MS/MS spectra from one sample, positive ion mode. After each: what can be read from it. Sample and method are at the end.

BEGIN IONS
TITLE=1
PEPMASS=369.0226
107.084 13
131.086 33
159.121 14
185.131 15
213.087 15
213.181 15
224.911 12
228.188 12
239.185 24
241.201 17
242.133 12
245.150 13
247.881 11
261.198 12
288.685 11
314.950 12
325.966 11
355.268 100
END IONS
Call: Fragments with one fitting formula: 131.086 C10H11+. No confident formula. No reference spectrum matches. tR 5.0 min.

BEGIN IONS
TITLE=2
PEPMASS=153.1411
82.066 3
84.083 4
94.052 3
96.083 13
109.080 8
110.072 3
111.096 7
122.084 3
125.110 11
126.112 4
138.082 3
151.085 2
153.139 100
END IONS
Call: Losses from the precursor: C2H4 to 125.110. Fragments with one fitting formula: 82.066 C5H8N+. No confident formula. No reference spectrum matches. tR 6.7 min.

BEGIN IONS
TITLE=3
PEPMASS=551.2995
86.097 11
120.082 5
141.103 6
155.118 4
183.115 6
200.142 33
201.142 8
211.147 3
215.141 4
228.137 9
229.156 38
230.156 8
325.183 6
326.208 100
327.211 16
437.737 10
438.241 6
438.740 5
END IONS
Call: Fragments with one fitting formula: 141.103 C7H13N2O+, 86.097 C5H12N+. No confident formula. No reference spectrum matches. tR 2.7 min.

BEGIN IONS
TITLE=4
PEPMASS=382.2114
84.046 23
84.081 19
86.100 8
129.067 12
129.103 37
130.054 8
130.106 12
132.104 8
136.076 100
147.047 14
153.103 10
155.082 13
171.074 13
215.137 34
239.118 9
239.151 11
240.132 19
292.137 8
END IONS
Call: Fragments with one fitting formula: 153.103 C8H13N2O+, 136.076 C8H10NO+, 129.103 C6H13N2O+, 84.081 C5H10N+. Often a marker: 136.076 (tyrosine immonium), 84.081 (lysine or pipecolate immonium); isomers are possible. No confident formula. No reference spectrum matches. tR 1.6 min.

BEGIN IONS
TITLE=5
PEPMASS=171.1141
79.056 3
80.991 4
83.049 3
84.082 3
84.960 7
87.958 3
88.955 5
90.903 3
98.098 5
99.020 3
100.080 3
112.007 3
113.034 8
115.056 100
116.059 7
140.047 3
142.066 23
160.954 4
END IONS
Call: Ion formula probably C8H15N2O2+. Much of the strong signal is not assigned to this ion. tR 2.0 min.

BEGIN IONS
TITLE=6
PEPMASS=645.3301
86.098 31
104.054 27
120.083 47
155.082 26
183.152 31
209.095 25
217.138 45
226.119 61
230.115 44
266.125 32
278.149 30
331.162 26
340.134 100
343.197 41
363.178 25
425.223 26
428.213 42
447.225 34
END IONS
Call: Fragments with one fitting formula: 155.082 C7H11N2O2+. No confident formula. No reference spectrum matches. tR 2.6 min.

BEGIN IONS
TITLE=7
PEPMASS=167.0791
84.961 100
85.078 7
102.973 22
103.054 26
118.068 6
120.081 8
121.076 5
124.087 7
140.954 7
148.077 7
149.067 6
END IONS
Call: No confident formula. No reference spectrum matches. tR 5.3 min.

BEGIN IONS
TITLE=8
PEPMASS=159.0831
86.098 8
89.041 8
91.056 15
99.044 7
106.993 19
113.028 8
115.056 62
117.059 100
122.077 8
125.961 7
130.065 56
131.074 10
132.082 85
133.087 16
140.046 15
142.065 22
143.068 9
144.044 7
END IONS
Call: No confident formula. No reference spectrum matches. tR 2.1 min.

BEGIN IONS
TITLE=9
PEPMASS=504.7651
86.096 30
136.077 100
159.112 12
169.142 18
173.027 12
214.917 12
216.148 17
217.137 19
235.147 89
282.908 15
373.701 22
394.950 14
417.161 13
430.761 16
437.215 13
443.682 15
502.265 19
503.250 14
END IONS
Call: Fragments with one fitting formula: 136.077 C8H10NO+, 86.096 C5H12N+. Often a marker: 136.077 (tyrosine immonium), 86.096 (leucine or isoleucine immonium); isomers are possible. No confident formula. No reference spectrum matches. tR 3.2 min.

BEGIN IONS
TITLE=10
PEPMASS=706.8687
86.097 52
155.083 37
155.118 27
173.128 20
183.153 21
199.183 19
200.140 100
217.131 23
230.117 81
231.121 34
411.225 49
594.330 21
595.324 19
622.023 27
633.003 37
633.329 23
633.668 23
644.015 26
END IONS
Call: Fragments with one fitting formula: 86.097 C5H12N+. Often a marker: 86.097 (leucine or isoleucine immonium); isomers are possible. No confident formula. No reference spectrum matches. tR 3.5 min.

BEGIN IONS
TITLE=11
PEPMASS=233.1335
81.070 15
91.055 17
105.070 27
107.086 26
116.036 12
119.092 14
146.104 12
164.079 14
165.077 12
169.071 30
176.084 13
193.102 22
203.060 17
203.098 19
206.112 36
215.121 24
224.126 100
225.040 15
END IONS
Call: Fragments with one fitting formula: 81.070 C6H9+. No confident formula. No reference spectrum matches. tR 4.9 min.

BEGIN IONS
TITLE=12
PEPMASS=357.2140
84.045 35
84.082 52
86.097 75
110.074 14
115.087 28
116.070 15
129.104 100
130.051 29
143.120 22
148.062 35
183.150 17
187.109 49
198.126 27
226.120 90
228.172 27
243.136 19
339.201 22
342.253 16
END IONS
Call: Likely formula C16H28N4O5 ([M+H]+, ion C16H29N4O5+). A better scan would help confirm this. tR 2.3 min.
Peaks:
- 86.097 C5H12N+
- 115.087 C5H11N2O+
- 116.070 C5H10NO2+
- 148.062 C8H8N2O+•
- 243.136 C14H17N3O+•
- 339.201 C16H27N4O4+ loss of H2O

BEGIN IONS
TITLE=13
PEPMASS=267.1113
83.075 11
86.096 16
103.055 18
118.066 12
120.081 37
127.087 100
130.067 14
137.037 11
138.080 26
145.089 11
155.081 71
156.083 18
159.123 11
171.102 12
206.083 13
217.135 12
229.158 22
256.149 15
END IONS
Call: Ion formula probably C14H16N2NaO2+. Another ion of the same compound would help confirm this. tR 2.8 min.
Peaks:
- 86.096 C5H12N+
- 103.055 C8H7+
- 120.081 C8H10N+
- 127.087 C6H11N2O+
- 138.080 C7H10N2O+•
- 145.089 C10H11N+•
- 155.081 C7H11N2O2+
- 171.102 C10H14NNa+•

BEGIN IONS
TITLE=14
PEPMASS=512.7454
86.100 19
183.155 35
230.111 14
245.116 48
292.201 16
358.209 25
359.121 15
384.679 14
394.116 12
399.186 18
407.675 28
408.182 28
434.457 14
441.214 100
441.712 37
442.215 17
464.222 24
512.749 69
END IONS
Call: No confident formula. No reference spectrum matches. tR 3.2 min.

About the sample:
Source: Cutibacterium acnes
MS platform: maXis
Study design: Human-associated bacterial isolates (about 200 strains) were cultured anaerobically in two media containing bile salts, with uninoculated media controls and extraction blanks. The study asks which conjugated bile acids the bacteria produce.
Sample metadata: medium: reinforced clostridial medium with bile salts; extract: methanol; method: polar C18 reverse phase, positive ESI, maXis Q-ToF; time: 72 h anaerobic incubation; material: bacterial culture; strain: Propionibacterium acnes HL020PA1
Project: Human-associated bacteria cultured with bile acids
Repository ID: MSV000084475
